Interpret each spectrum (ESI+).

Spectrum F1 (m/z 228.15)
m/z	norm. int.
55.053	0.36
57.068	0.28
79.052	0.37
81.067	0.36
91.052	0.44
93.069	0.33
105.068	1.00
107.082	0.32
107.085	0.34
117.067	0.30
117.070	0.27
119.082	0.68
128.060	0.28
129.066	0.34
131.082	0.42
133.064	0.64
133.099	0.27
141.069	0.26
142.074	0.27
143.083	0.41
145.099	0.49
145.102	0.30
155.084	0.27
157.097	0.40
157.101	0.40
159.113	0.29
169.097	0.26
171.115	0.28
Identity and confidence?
By mass alone: 117.070 C9H9+, 107.082 C3H11N2O2+. No confident formula. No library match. It comes off at 1599 s.

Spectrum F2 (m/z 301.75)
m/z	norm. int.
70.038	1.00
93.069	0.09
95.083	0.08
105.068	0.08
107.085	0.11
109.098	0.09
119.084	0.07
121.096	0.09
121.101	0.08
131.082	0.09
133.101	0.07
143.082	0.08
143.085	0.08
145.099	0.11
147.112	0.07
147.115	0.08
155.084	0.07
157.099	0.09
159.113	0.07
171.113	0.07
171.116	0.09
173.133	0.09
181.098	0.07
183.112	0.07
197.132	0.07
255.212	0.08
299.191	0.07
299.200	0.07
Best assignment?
No confident formula. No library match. It comes off at 1600 s.

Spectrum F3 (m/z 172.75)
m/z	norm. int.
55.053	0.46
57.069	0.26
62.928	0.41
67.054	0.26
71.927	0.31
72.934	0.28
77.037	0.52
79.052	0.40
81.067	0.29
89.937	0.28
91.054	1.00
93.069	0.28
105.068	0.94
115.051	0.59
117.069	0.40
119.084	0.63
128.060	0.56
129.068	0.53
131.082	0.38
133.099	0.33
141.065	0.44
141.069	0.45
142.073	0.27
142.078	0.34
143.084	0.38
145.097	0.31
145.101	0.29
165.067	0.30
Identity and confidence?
No confident formula. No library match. It comes off at 1600 s.

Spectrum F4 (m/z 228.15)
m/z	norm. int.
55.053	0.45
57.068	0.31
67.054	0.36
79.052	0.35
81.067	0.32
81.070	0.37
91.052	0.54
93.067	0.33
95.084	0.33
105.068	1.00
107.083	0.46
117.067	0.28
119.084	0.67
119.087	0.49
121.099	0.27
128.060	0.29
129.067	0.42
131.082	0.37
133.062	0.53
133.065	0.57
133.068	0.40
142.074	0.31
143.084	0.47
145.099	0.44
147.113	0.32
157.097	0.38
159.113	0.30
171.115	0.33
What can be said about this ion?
By mass alone: 81.070 C6H9+. No confident formula. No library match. It comes off at 1600 s.

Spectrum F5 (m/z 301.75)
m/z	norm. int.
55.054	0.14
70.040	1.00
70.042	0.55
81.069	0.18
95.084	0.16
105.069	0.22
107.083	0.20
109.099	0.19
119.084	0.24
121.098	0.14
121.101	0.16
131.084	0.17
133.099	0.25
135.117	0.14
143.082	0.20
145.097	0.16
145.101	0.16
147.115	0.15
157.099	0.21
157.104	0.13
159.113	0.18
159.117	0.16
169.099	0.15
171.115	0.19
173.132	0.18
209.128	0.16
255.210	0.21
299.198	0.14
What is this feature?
By mass alone: 70.040 C2H4N3+, 55.054 C4H7+. No confident formula. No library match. It comes off at 1600 s.

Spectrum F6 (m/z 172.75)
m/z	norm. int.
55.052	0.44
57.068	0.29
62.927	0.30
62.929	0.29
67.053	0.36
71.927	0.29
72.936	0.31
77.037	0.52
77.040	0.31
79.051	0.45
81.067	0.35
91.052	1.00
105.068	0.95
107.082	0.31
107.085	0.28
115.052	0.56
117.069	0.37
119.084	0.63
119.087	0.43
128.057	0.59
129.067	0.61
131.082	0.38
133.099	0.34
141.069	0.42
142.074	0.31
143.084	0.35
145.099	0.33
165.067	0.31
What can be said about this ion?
No confident formula. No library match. It comes off at 1601 s.

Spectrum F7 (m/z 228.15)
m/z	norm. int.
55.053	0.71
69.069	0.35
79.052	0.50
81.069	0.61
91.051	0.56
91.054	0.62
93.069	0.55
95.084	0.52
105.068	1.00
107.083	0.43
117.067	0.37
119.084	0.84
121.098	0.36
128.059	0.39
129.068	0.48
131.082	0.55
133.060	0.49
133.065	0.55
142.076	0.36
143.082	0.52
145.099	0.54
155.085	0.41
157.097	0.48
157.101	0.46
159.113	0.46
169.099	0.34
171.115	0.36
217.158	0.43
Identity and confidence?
By mass alone: 155.085 C12H11+, 121.098 C4H13N2O2+. No confident formula. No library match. It comes off at 1601 s.

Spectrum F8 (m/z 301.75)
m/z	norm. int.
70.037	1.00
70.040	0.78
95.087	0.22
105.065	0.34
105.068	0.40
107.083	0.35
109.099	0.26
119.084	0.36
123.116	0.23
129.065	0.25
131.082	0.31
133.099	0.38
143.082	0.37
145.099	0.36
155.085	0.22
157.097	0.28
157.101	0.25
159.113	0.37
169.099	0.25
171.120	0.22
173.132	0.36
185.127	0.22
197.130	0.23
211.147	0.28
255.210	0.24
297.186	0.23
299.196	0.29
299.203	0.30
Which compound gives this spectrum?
By mass alone: 70.040 C2H4N3+. No confident formula. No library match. It comes off at 1601 s.

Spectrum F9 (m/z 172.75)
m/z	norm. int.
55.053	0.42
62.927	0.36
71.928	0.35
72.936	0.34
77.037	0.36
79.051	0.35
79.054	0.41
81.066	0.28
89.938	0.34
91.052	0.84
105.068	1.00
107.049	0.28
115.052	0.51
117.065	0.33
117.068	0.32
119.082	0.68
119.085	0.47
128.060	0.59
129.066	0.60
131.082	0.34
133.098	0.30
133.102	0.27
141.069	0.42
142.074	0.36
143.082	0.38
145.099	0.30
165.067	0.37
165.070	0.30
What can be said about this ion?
No confident formula. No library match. It comes off at 1601 s.

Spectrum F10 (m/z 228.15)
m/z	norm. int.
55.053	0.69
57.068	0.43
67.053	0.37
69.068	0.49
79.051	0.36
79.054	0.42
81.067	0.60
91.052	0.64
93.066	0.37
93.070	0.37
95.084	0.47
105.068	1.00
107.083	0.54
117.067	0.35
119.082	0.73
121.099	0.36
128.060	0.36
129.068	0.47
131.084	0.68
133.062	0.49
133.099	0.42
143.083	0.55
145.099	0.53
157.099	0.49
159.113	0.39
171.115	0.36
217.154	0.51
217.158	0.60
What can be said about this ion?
By mass alone: 93.070 C7H9+. No confident formula. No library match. It comes off at 1601 s.

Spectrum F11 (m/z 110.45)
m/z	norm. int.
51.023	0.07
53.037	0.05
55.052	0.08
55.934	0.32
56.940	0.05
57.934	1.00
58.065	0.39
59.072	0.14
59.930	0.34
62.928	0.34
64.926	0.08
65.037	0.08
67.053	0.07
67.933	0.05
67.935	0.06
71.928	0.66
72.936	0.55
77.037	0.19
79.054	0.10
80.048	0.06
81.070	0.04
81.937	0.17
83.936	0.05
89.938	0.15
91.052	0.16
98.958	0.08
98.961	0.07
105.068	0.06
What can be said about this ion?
No confident formula. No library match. It comes off at 1602 s.

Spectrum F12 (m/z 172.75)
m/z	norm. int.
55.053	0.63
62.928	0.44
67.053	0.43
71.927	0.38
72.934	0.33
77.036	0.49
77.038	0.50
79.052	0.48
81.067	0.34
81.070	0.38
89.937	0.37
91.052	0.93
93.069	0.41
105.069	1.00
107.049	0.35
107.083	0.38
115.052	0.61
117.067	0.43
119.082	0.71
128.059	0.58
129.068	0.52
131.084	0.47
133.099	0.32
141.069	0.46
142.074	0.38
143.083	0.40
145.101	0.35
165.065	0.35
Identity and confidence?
No confident formula. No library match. It comes off at 1602 s.

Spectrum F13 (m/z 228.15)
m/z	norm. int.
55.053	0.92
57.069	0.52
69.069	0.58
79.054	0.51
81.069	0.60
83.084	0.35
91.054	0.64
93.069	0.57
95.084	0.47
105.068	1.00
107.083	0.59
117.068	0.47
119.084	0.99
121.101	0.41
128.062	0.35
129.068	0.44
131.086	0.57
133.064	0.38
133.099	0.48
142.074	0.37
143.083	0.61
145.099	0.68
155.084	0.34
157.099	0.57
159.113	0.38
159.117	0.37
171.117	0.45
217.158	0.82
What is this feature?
By mass alone: 171.117 C13H15+, 159.117 C12H15+. No confident formula. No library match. It comes off at 1602 s.

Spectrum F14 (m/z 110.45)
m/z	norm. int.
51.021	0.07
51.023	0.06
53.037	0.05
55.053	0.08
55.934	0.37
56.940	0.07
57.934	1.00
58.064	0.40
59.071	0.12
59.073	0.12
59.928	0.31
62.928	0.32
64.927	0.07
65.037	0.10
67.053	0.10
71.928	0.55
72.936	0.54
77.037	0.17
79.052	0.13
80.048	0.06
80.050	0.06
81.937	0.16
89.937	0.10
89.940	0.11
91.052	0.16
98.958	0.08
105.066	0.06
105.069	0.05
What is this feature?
No confident formula. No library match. It comes off at 1603 s.

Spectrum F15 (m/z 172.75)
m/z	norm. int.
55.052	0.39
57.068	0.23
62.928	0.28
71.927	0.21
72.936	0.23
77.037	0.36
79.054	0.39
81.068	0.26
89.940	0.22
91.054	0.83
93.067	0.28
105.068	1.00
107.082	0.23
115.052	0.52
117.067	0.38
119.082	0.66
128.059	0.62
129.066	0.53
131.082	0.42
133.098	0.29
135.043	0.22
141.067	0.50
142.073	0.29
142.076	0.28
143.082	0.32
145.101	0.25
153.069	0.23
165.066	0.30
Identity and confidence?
No confident formula. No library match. It comes off at 1603 s.

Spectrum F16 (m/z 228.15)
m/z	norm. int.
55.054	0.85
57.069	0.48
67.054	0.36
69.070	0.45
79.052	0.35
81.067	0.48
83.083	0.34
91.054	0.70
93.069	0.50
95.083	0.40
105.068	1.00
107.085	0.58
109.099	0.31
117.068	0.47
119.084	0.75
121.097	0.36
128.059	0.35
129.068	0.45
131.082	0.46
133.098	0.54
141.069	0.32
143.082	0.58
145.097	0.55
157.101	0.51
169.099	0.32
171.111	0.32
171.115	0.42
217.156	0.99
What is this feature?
By mass alone: 121.097 C4H13N2O2+, 69.070 C5H9+, 55.054 C4H7+. No confident formula. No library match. It comes off at 1603 s.

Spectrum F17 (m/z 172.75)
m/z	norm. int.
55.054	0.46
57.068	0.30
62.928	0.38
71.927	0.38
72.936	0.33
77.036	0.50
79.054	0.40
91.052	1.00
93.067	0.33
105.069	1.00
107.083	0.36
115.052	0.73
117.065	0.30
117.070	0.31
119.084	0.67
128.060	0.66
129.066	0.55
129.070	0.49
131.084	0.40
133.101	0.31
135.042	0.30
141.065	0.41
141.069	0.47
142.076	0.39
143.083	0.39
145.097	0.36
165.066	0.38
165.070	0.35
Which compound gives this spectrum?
No confident formula. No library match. It comes off at 1603 s.

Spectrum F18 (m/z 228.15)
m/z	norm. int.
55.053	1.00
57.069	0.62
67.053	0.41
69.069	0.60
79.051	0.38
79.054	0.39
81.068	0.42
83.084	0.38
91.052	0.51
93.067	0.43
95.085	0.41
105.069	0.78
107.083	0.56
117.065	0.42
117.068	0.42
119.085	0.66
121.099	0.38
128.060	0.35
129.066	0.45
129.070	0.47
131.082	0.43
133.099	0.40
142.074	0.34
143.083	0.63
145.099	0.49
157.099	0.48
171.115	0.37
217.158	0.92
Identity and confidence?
By mass alone: 129.070 C10H9+, 119.085 C9H11+, 95.085 C7H11+. No confident formula. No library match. It comes off at 1603 s.

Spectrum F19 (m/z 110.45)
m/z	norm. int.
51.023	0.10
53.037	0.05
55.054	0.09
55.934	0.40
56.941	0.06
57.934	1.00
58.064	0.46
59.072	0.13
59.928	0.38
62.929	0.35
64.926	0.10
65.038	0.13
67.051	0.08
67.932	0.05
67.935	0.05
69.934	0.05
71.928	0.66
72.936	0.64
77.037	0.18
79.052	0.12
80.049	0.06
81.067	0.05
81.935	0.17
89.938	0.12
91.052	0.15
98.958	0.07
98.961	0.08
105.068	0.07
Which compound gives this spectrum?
No confident formula. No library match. It comes off at 1604 s.

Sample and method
Organism listed for the study: Water
Material: river water passive sampler extract
Method: in-house method, reversed-phase LC-HRMS
